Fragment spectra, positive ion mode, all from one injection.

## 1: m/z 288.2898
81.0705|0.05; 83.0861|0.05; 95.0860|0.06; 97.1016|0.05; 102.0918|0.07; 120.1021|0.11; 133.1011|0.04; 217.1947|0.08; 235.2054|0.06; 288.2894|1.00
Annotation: Ion formula C17H38NO2+; adduct and structure open. RT = 4.6 min

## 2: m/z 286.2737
88.0762|0.04 C4H10NO+; 95.0861|0.02 C7H11+; 100.0761|0.14 C5H10NO+; 109.1016|0.02 C8H13+; 118.0865|0.02 C5H12NO2+; 142.1227|0.17 C8H16NO+; 143.1264|0.02; 201.0545|0.06; 227.2002|0.02 C14H27O2+ (C3H9N lost); 286.2739|1.00 C17H36NO2+ (precursor)
Annotation: C17H36NO2+; most likely C17H35NO2 as [M+H]+. No structure assigned. RT = 4.7 min

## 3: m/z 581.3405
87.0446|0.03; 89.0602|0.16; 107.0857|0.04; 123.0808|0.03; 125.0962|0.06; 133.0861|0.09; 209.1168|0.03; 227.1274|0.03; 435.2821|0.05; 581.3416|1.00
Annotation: Precursor loses C6H10O4 to 435.2821. By mass alone: 125.0962 C8H13O+, 123.0808 C8H11O+, 107.0857 C8H11+, 89.0602 C4H9O2+, 87.0446 C4H7O2+. RT = 4.7 min

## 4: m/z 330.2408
81.0705|0.10 C6H9+; 83.0861|0.09 C6H11+; 87.0446|0.15 C4H7O2+; 95.0860|0.09 C7H11+; 107.0859|0.11 C8H11+; 136.1121|0.09 C9H14N+; 270.1849|0.25 C18H24NO+ (C3H8O lost); 288.1956|0.43 C18H26NO2+ (C3H6 lost); 289.1988|0.10; 330.2425|1.00 C21H32NO2+ (precursor)
Annotation: Best ion formula, uncertain: C21H32NO2+. RT = 4.8 min

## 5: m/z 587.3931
83.0861|1.00 C6H11+; 89.0602|0.42; 101.0965|0.55 C6H13O+; 119.1069|0.71 C6H15O2+; 129.0547|0.30 C6H9O3+; 137.1325|0.31 C10H17+; 147.0652|0.27 C6H11O4+; 227.1275|0.26 C12H19O4+; 229.1432|0.47 C12H21O4+; 341.2433|0.56
Annotation: Best ion formula, uncertain: C33H56NaO7+. This spectrum alone may not be enough to confirm it. RT = 4.8 min

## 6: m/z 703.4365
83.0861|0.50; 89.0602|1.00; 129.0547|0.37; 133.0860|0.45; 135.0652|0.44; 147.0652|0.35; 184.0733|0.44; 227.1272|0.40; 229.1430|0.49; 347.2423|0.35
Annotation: Candidate ion formulas, none certain: C35H63N2O12+, score 0.24. By mass alone: 129.0547 C6H9O3+, 89.0602 C4H9O2+, 83.0861 C6H11+. RT = 4.9 min

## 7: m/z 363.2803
146.0964|0.04 C10H12N+; 176.1432|0.04 C12H18N+; 186.1277|0.47 C13H16N+; 187.1312|0.07; 189.1121|0.03; 302.2113|0.04; 303.2147|0.02; 344.2581|0.08; 345.2618|0.06; 363.2794|1.00 C25H35N2+ (precursor)
Annotation: C25H35N2+; most likely C25H34N2 as [M+H]+. No structure assigned. RT = 5.0 min

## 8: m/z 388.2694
81.0705|0.28 C6H9+; 83.0862|0.17 C6H11+; 93.0704|0.48 C7H9+; 95.0860|0.32 C7H11+; 107.0860|0.18 C8H11+; 109.1015|0.22 C8H13+; 115.0768|1.00; 115.0879|0.35; 229.1432|0.19 C12H21O4+; 254.2475|0.57 C16H32NO+
Annotation: Best ion formula, uncertain: C20H38NO6+. RT = 5.0 min

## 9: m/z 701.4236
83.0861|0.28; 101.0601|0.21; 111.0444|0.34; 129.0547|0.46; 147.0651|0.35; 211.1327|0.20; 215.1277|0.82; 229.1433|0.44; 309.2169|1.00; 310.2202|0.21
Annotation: By mass alone: 129.0547 C6H9O3+, 111.0444 C6H7O2+, 101.0601 C5H9O2+, 83.0861 C6H11+. RT = 5.0 min

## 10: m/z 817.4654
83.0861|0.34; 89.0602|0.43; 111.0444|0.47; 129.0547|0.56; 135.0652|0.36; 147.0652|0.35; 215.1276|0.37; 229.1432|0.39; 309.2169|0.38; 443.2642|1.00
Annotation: By mass alone: 129.0547 C6H9O3+, 111.0444 C6H7O2+, 89.0602 C4H9O2+, 83.0861 C6H11+. RT = 5.1 min

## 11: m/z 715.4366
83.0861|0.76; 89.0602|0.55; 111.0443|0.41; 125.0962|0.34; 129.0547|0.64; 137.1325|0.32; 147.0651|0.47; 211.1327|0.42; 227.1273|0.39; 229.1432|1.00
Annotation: Candidate ion formulas, none certain: C36H63N2O12+, score 0.24. By mass alone: 137.1325 C10H17+, 129.0547 C6H9O3+, 125.0962 C8H13O+, 111.0443 C6H7O2+, 89.0602 C4H9O2+, 83.0861 C6H11+. RT = 5.1 min

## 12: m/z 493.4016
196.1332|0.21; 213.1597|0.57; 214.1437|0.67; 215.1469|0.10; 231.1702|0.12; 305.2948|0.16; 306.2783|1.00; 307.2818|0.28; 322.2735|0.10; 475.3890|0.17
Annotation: Candidate ion formulas, none certain: C29H53N2O4+, score 0.71. The first would be C29H52N2O4 as [M+H]+. Under C29H53N2O4+: fragment formulas: 475.3890 C29H51N2O3+, 322.2735 C20H36NO2+, 306.2783 C20H36NO+, 305.2948 C20H37N2+, 231.1702 C11H23N2O3+, 214.1437 C11H20NO3+, 213.1597 C11H21N2O2+, 196.1332 C11H18NO2+. RT = 5.1 min

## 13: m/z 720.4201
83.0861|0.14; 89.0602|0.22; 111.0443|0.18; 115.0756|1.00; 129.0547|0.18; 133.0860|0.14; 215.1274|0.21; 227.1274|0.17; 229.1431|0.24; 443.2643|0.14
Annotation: Candidate ion formulas, none certain: C39H59N3NaO8+, score 0.27. By mass alone: 129.0547 C6H9O3+, 115.0756 C6H11O2+, 111.0443 C6H7O2+, 89.0602 C4H9O2+, 83.0861 C6H11+. RT = 5.2 min

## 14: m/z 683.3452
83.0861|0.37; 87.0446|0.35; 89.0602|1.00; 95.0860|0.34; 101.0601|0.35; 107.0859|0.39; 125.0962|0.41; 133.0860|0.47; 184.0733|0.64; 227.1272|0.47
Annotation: By mass alone: 125.0962 C8H13O+, 107.0859 C8H11+, 101.0601 C5H9O2+, 95.0860 C7H11+, 89.0602 C4H9O2+, 87.0446 C4H7O2+, 83.0861 C6H11+. RT = 5.2 min

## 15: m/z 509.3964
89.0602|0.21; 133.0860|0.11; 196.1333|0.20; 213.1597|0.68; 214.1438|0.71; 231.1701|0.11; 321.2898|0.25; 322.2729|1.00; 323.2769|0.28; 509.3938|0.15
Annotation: By mass alone: 89.0602 C4H9O2+. RT = 5.2 min

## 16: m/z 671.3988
83.0861|0.70 C6H11+; 89.0602|1.00 C4H9O2+; 101.0601|0.63 C5H9O2+; 111.0444|0.98 C6H7O2+; 129.0547|0.88 C6H9O3+; 133.0860|0.60; 147.0671|0.52; 211.1361|0.44; 227.2004|0.42 C14H27O2+; 229.1470|0.46
Annotation: Best ion formula, uncertain: C35H59O12+. Another ion of the same compound would help confirm this. RT = 5.3 min

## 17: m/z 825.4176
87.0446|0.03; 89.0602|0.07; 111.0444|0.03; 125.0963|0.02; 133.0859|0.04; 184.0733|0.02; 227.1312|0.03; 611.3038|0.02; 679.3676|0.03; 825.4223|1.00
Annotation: By mass alone: 125.0963 C8H13O+, 111.0444 C6H7O2+, 89.0602 C4H9O2+, 87.0446 C4H7O2+. RT = 5.3 min

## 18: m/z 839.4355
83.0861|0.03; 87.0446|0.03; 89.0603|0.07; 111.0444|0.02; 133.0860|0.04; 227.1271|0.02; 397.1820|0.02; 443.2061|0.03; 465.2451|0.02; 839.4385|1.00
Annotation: By mass alone: 111.0444 C6H7O2+, 89.0603 C4H9O2+, 87.0446 C4H7O2+, 83.0861 C6H11+. RT = 5.3 min

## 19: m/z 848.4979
83.0861|0.62 C6H11+; 101.0601|0.39 C5H9O2+; 111.0443|0.92 C6H7O2+; 129.0547|1.00 C6H9O3+; 141.0909|0.21 C8H13O2+; 147.0651|0.59 C6H11O4+; 211.1327|0.80 C12H19O3+; 229.1433|0.84 C12H21O4+; 439.2688|0.22 C24H39O7+; 457.2791|0.51 C24H41O8+
Annotation: Best ion formula, uncertain: C42H74NO16+. Another ion of the same compound would help confirm this. RT = 5.3 min

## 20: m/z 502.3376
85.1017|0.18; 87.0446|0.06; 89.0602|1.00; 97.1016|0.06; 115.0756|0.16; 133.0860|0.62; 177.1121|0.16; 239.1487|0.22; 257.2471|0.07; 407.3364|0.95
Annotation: Candidate ion formulas, none certain: C26H48NO8+, score 0.84. Under C26H48NO8+: fragments: 257.2471 C16H33O2+, 239.1487 C10H23O6+, 177.1121 C8H17O4+, 115.0756 C6H11O2+, 97.1016 C7H13+, 89.0602 C4H9O2+, 87.0446 C4H7O2+, 85.1017 C6H13+. RT = 5.3 min

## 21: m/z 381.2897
94.0655|0.30 C6H8N+; 136.1121|0.27 C9H14N+; 213.1021|0.44 C13H13N2O+; 255.1490|0.83 C16H19N2O+; 256.1523|0.18; 297.1958|1.00 C19H25N2O+ (C6H12 lost); 298.1990|0.26; 339.2429|0.92 C22H31N2O+ (C3H6 lost); 340.2460|0.28; 381.2897|0.68 C25H37N2O+ (precursor)
Annotation: Tentatively 1,3-bis[2,6-di(propan-2-yl)phenyl]urea, CC(C)c1cccc(C(C)C)c1NC(=O)Nc1c(C(C)C)cccc1C(C)C (C25H36N2O, [M+H]+). Class: Benzene and substituted derivatives. RT = 5.5 min.
Structure candidates for C25H36N2O [M+H]+, most likely first: 1,3-bis[2,6-di(propan-2-yl)phenyl]urea, CC(C)c1cccc(C(C)C)c1NC(=O)Nc1c(C(C)C)cccc1C(C)C: 0.61; not listed: 0.39

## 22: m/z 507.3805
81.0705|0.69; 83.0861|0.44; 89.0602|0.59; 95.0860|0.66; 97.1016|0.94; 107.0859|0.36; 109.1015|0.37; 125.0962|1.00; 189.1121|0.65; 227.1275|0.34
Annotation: Candidate ion formulas, none certain: C27H56O6P+, score 0.47. By mass alone: 125.0962 C8H13O+, 109.1015 C8H13+, 107.0859 C8H11+, 97.1016 C7H13+, 95.0860 C7H11+, 89.0602 C4H9O2+, 83.0861 C6H11+, 81.0705 C6H9+. RT = 5.5 min

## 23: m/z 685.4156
89.0602|0.08 C4H9O2+; 97.0652|0.10 C6H9O+; 115.0756|1.00 C6H11O2+; 116.0788|0.07; 133.0860|0.05; 211.1327|0.08 C12H19O3+; 229.1433|0.12 C12H21O4+; 255.2315|0.05 C16H31O2+
Annotation: Best ion formula, uncertain: C36H61O12+. RT = 5.6 min

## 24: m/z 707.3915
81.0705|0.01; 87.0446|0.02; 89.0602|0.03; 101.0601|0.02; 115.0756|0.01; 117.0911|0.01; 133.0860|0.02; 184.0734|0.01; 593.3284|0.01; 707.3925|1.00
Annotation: By mass alone: 117.0911 C6H13O2+, 115.0756 C6H11O2+, 101.0601 C5H9O2+, 89.0602 C4H9O2+, 87.0446 C4H7O2+, 81.0705 C6H9+. RT = 5.6 min

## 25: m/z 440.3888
81.0695|0.25 C6H9+; 83.0851|0.20 C6H11+; 94.0656|0.53 C6H8N+; 95.0849|0.34 C7H11+; 109.1015|0.25 C8H13+; 136.1121|0.66 C9H14N+; 356.2943|0.24 C24H38NO+ (C6H12 lost); 398.3414|0.88 C27H44NO+ (C3H6 lost); 399.3448|0.35; 440.3885|1.00 C30H50NO+ (precursor)
Annotation: Best ion formula, uncertain: C30H50NO+. RT = 5.8 min

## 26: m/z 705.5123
85.0766|0.56; 87.0446|0.13 C4H7O2+; 87.0922|0.15; 89.0602|0.26 C4H9O2+; 101.0600|0.15 C5H9O2+; 115.0757|0.10 C6H11O2+; 117.0912|0.16 C6H13O2+; 131.0832|0.12; 133.0859|0.18; 705.5116|1.00 C36H74NaO11+ (precursor)
Annotation: C36H74NaO11+; most likely C36H74O11 as [M+Na]+. No structure assigned. Another ion of the same compound would help confirm this. RT = 6.0 min

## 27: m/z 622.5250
83.0861|0.13 C6H11+; 87.0446|0.15 C4H7O2+; 89.0602|1.00; 97.1016|0.17 C7H13+; 111.1172|0.10 C8H15+; 133.0860|0.70; 177.1120|0.25; 327.2012|0.11 C14H31O8+; 577.4670|0.13 C32H65O8+ (C2H7N lost); 622.5255|0.25 C34H72NO8+ (precursor)
Annotation: Best ion formula, uncertain: C34H72NO8+. RT = 6.1 min

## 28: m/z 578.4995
83.0861|0.12 C6H11+; 87.0446|0.12 C4H7O2+; 89.0602|1.00; 97.1017|0.16 C7H13+; 133.0860|0.69; 177.1121|0.26; 283.1749|0.17 C12H27O7+; 533.4410|0.24 C30H61O7+ (C2H7N lost); 534.4436|0.10; 578.4982|0.25 C32H68NO7+ (precursor)
Annotation: Best ion formula, uncertain: C32H68NO7+. Another ion of the same compound would help confirm this. RT = 6.1 min

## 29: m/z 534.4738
83.0862|0.12 C6H11+; 85.1018|0.09 C6H13+; 87.0455|0.12; 89.0602|1.00; 97.1027|0.13; 133.0860|0.64; 177.1121|0.19; 239.1489|0.21 C10H23O6+; 489.4142|0.23 C28H57O6+ (C2H7N lost); 534.4730|0.14 C30H64NO6+ (precursor)
Annotation: Best ion formula, uncertain: C30H64NO6+. Another ion of the same compound would help confirm this. RT = 6.1 min

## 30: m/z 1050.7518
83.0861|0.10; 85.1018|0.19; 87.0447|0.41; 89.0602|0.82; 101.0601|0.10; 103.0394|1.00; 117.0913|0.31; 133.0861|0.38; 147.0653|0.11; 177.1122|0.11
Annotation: By mass alone: 117.0913 C6H13O2+, 103.0394 C4H7O3+, 101.0601 C5H9O2+, 89.0602 C4H9O2+, 87.0447 C4H7O2+, 85.1018 C6H13+, 83.0861 C6H11+. RT = 6.2 min

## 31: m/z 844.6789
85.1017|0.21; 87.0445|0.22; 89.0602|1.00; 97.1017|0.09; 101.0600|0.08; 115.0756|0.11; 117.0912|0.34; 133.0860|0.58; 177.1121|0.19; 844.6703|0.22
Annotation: By mass alone: 117.0912 C6H13O2+, 115.0756 C6H11O2+, 101.0600 C5H9O2+, 97.1017 C7H13+, 89.0602 C4H9O2+, 87.0445 C4H7O2+, 85.1017 C6H13+. RT = 6.3 min

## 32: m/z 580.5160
85.0774|0.08; 85.1017|0.25 C6H13+; 87.0447|0.16 C4H7O2+; 89.0602|1.00; 117.0925|0.18; 133.0860|0.60; 177.1124|0.20; 283.1790|0.09; 535.4544|0.13; 580.5137|0.17 C32H70NO7+ (precursor)
Annotation: C32H70NO7+; most likely C32H66O7 as [M+NH4]+. No structure assigned. RT = 6.3 min.
Structure candidates for C32H66O7 [M+NH4]+, most likely first: CCCCCCCCCCCCCCCCCCCCOCCOCCOCCOCCOCCOCCO (in silico): 0.16; CCCCCCCCCCCCCCCCCCOCCOCCOCCOCCOCCOCCOCC: 0.03; not listed: 0.81

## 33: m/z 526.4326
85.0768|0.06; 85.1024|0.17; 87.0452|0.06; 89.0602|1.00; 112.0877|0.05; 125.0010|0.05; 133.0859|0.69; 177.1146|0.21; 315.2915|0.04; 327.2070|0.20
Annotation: Best ion formula, uncertain: C27H60NO8+. This scan alone may not settle the call. RT = 6.7 min

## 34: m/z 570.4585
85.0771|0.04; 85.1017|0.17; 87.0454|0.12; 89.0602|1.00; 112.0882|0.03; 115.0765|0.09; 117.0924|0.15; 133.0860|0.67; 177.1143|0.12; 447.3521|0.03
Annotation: By mass alone: 89.0602 C4H9O2+, 85.1017 C6H13+. RT = 6.9 min

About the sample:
MS platform: Q Exactive
Study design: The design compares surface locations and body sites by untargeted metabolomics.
Run type: blank
Study: MS Human habitat Group 3
